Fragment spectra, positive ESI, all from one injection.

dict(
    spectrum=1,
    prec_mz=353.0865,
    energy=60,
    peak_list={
    123.0442: (100, "C7H7O2+"),
    133.0285: (76, "C8H5O2+"),
    151.0391: (56, "C8H7O3+"),
    95.0492: (46, "C6H7O+"),
    105.0337: (26, "C7H5O+"),
    77.0386: (25, "C6H5+"),
    67.0543: (25, "C5H7+"),
    111.0441: (23, "C6H7O2+"),
    83.0492: (23, "C5H7O+"),
    105.0447: 17,
    65.0386: (17, "C5H5+"),
    179.0341: (11, "C9H7O4+"),
    93.0335: (9, "C6H5O+"),
    139.0392: (8, "C7H7O3+")
}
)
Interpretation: Tentatively Chlorogenoquinone (Not validated), O=C(C=CC1=CC(=O)C(=O)C=C1)OC1CC(O)(C(=O)O)CC(O)C1O or a related isomer (C16H16O9, [M+H]+). RT 4.0 min.
Candidates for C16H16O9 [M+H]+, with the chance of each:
Chlorogenoquinone (Not validated), O=C(C=CC1=CC(=O)C(=O)C=C1)OC1CC(O)(C(=O)O)CC(O)C1O 19%
none of these 81%

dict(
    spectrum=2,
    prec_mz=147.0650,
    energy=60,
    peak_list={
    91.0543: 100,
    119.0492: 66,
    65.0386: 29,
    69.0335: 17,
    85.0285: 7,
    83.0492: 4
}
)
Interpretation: Ion formula C6H11O4+; adduct and structure open. Much of the strong signal is not assigned to this ion. The spectrum may be mixed. RT 3.5 min.

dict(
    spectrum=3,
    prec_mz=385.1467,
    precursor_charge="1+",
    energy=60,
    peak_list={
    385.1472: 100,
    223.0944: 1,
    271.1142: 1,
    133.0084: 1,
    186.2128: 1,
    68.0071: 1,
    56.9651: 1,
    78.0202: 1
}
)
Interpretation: Best ion formula, uncertain: C16H26NaO9+. A better scan would help confirm this. RT 3.6 min.

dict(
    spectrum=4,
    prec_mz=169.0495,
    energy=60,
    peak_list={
    109.0649: 100,
    81.0699: (93, "C6H9+"),
    141.0547: (91, "C7H9O3+"),
    111.0078: (81, "C5H3O3+"),
    169.0497: (55, "C8H9O4+ precursor"),
    126.0313: (44, "C6H6O3+•"),
    79.0543: (43, "C6H7+"),
    123.0805: 41,
    68.9971: (40, "C3HO2+"),
    109.0285: (26, "C6H5O2+"),
    81.0335: (19, "C5H5O+"),
    99.0804: 18,
    67.0542: (18, "C5H7+"),
    111.0443: (15, "C6H7O2+")
}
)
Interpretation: [M+H]+ of C8H8O4; best candidate, uncertain: 2,6-Dimethoxyquinone, COC1=CC(=O)C=C(OC)C1=O. Likely class: Organooxygen compounds. The spectrum may be mixed. RT 3.7 min.
Candidates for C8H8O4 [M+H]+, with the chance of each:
2,6-Dimethoxyquinone, COC1=CC(=O)C=C(OC)C1=O 65%
2,5-Dimethoxy-1,4-benzoquinone, COC1=CC(=O)C(OC)=CC1=O 8%
4,5-dimethoxycyclohexa-3,5-diene-1,2-dione, COC1=CC(=O)C(=O)C=C1OC 7%
3,5-dimethoxycyclohexa-3,5-diene-1,2-dione, COC1=CC(=O)C(=O)C(OC)=C1 3%
none of these 17%

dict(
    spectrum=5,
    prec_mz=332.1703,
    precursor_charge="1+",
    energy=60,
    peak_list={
    85.0285: (100, "C4H5O2+"),
    107.0492: (51, "C7H7O+"),
    69.0335: (30, "C4H5O+"),
    97.0285: (26, "C5H5O2+"),
    145.0498: (21, "C6H9O4+"),
    127.0392: (19, "C6H7O3+"),
    135.0806: (15, "C9H11O+"),
    81.0336: (13, "C5H5O+"),
    61.0285: (11, "C2H5O2+"),
    57.0337: (8, "C3H5O+"),
    219.1018: (6, "C13H15O3+"),
    109.0285: (6, "C6H5O2+"),
    73.0285: (5, "C3H5O2+"),
    91.0389: (5, "C3H7O3+")
}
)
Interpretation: Tentatively OCCCc1ccc(OC2OC(CO)C(O)C(O)C2O)cc1 or a related isomer (C15H22O7, [M+NH4]+). RT 3.6 min.
Candidates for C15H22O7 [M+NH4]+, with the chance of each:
OCCCc1ccc(OC2OC(CO)C(O)C(O)C2O)cc1 24%
OCC1OC(OCCCc2ccc(O)cc2)C(O)C(O)C1O 4%
none of these 72%

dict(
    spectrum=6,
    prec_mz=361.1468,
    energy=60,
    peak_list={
    361.1471: (100, "C14H26NaO9+ precursor"),
    203.0530: (6, "C6H12NaO6+"),
    199.0948: (4, "C8H16NaO4+"),
    181.0839: (3, "C8H14NaO3+"),
    91.0546: (1, "C7H7+"),
    302.2010: 1,
    81.0328: (1, "C5H5O+")
}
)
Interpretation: C14H26NaO9+; most likely C14H26O9 as [M+Na]+. No structure assigned. RT 3.9 min.

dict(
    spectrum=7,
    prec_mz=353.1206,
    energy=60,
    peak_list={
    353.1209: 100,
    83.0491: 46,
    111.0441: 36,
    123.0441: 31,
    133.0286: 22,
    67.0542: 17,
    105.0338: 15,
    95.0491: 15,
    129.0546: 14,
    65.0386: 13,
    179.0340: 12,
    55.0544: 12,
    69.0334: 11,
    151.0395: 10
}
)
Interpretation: Small ions: 129.0546 C6H9O3+, 123.0441 C7H7O2+, 111.0441 C6H7O2+, 95.0491 C6H7O+, 83.0491 C5H7O+, 69.0334 C4H5O+, 67.0542 C5H7+, 65.0386 C5H5+, 55.0544 C4H7+. Formula candidates: C21H21O3S+ 0.42; C15H22NaO8+ 0.17. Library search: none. RT 3.8 min.

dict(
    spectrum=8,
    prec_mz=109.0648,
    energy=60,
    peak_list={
    81.0336: (100, "C5H5O+"),
    81.0699: (92, "C6H9+"),
    79.0543: (69, "C6H7+"),
    53.0388: (42, "C4H5+"),
    109.0649: (41, "C7H9O+ precursor"),
    67.0543: (29, "C5H7+"),
    94.0416: (11, "C6H6O+•"),
    55.0181: (11, "C3H3O+"),
    65.0386: (7, "C5H5+"),
    69.0335: (7, "C4H5O+"),
    95.0491: (5, "C6H7O+"),
    91.0545: (5, "C7H7+"),
    66.0464: 4
}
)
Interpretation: C7H9O+; most likely C7H8O as [M+H]+. No structure assigned. The spectrum may be mixed. RT 3.6 min.

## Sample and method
Sample origin: Cormus domestica
Acquired on: Thermo Q Exactive Orbitrap
Sample: time: T2 (ripening stage 2); method: positive mode, data-dependent top5 MS2; material: fruit; extract: ethanol:water 4:1; chromatography: Reversed phase; ACQUITY UPLC BEH C18 (100 x 2.1mm,1.7um)
Dataset: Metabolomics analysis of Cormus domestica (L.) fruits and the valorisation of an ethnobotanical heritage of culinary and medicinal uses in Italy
